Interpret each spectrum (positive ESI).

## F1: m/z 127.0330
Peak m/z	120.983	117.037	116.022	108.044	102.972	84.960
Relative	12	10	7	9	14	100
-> Likely inorganic or metal-containing ion. Confidence 0.80. It comes off at 2.1 min.

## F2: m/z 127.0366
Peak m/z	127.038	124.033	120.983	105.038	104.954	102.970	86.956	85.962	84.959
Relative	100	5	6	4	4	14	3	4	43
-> Likely inorganic or metal-containing ion. Confidence 0.80. It comes off at 1.3 min.

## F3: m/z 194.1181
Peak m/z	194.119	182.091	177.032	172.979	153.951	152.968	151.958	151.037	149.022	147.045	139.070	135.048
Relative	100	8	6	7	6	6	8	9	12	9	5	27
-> Ion formula probably C11H16NO2+. It comes off at 2.2 min.

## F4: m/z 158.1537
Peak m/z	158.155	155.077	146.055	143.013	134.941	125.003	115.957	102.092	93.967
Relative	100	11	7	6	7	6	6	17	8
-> C9H20NO+; most likely C9H19NO as [M+H]+. No structure assigned. It comes off at 4.2 min.

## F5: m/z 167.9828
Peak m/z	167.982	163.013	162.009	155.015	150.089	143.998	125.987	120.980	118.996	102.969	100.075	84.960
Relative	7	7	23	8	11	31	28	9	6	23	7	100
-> Likely inorganic or metal-containing ion. Confidence 0.80. It comes off at 2.0 min.

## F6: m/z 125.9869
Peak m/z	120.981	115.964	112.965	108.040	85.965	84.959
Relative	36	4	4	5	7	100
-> Reads as calcium adduct ion (CaC3H4NO2+). Confidence 0.65. It comes off at 4.5 min.

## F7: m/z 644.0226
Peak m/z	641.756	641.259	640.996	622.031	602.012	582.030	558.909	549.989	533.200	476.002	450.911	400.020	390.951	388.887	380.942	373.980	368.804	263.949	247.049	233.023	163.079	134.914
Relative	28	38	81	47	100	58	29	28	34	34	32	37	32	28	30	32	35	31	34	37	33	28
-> Losses from the precursor: C2H2O to 602.012. Candidate ion formulas, none certain: C19H18NO24+, score 0.11. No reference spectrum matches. It comes off at 3.6 min.

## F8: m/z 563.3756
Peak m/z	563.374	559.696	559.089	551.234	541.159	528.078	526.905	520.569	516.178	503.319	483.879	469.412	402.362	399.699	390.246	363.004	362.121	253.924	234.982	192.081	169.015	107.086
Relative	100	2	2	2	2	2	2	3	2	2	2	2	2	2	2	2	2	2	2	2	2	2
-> Composition C27H56NaO10+; not identified further. Another ion of the same compound would help confirm this. It comes off at 4.6 min.

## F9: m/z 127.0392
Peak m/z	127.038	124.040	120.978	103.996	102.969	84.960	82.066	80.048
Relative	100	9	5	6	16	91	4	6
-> Likely inorganic or metal-containing ion. Confidence 0.80. It comes off at 1.6 min.

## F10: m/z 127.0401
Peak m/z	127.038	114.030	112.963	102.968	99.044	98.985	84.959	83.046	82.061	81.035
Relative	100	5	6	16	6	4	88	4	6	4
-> Likely inorganic or metal-containing ion. Confidence 0.80. It comes off at 0.6 min.

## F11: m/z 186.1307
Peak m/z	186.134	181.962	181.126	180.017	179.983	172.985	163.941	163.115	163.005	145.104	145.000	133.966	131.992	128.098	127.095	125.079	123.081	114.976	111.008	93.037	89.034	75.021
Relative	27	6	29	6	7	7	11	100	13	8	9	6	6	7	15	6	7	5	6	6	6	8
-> No confident formula. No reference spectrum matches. It comes off at 3.8 min.

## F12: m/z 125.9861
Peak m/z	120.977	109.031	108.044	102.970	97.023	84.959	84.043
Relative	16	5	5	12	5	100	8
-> Reads as calcium adduct ion (CaC3H4NO2+). Confidence 0.65. It comes off at 2.1 min.

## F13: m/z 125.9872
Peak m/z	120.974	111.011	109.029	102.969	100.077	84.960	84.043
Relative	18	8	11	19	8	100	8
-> Reads as calcium adduct ion (CaC3H4NO2+). Confidence 0.65. It comes off at 3.2 min.

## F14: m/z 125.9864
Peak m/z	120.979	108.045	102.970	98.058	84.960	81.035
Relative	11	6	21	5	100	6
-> Reads as calcium adduct ion (CaC3H4NO2+). Confidence 0.65. It comes off at 2.5 min.

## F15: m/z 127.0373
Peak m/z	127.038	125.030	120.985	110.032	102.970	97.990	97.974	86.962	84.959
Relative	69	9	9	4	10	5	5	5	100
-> Likely inorganic or metal-containing ion. Confidence 0.80. It comes off at 0.7 min.

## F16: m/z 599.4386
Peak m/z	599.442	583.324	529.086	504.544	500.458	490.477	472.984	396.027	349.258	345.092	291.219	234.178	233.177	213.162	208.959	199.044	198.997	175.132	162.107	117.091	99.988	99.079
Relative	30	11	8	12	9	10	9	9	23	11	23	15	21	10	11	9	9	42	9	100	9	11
assignment	precursor	-	-	-	-	-	-	-	C18H37O6+	-	-	-	-	C16H21+	-	C5H11O8+	-	C9H19O3+	-	C6H13O2+	-	-
-> [M+H]+ of C30H62O11; best candidate, uncertain: PPG (10), CC(O)COC(C)COC(C)COC(C)COC(C)COC(C)COC(C)COC(C)COC(C)COC(C)CO. Class: Organooxygen compounds. Confidence 0.52. It comes off at 4.9 min.
Chance of each structure for C30H62O11 [M+H]+: PPG (10), CC(O)COC(C)COC(C)COC(C)COC(C)COC(C)COC(C)COC(C)COC(C)COC(C)CO (52%); CC(O)COC(C)COC(C)COC(C)COC(C)COCC(C)OCC(C)OCC(C)OCC(C)OCC(C)O (19%); none of these (29%)

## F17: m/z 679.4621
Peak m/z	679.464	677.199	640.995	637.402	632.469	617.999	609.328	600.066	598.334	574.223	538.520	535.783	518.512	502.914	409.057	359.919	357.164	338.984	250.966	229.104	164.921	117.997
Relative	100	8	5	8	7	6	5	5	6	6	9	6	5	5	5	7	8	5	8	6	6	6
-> Ion formula probably C33H68NaO12+. Another ion of the same compound would help confirm this. It comes off at 5.1 min.

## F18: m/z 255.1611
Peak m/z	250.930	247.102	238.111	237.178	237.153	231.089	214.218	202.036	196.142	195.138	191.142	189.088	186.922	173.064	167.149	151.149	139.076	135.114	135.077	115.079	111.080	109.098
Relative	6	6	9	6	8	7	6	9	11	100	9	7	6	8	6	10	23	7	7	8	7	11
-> Candidate ion formulas, none certain: C14H23O4+, score 0.39. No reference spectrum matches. It comes off at 4.3 min.

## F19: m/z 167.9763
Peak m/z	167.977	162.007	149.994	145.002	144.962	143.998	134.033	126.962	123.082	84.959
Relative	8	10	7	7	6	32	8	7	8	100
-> Likely inorganic or metal-containing ion. This scan alone may not settle the call. Confidence 0.55. It comes off at 0.9 min.

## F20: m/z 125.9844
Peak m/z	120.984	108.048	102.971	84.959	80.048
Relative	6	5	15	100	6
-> Reads as calcium adduct ion (CaC3H4NO2+). Confidence 0.89. It comes off at 4.1 min.

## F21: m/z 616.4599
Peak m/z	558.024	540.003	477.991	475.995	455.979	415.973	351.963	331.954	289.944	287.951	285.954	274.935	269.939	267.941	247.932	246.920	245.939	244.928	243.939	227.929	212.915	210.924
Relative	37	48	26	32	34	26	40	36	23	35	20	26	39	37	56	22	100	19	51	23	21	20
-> Ion formula probably C30H66NO11+. This scan alone may not settle the call. Much of the strong signal is not assigned to this ion. It comes off at 4.9 min.

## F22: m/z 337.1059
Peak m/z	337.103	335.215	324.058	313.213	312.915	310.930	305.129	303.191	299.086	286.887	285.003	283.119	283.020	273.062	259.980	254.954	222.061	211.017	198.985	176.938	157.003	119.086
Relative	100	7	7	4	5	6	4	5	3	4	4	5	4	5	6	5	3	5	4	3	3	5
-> Ion formula probably C18H18NaO5+. Another ion of the same compound would help confirm this. It comes off at 4.7 min.

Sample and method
Acquired on: impact
Run type: blank
Method: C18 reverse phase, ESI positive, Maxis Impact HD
Study: Malawi Legume Study
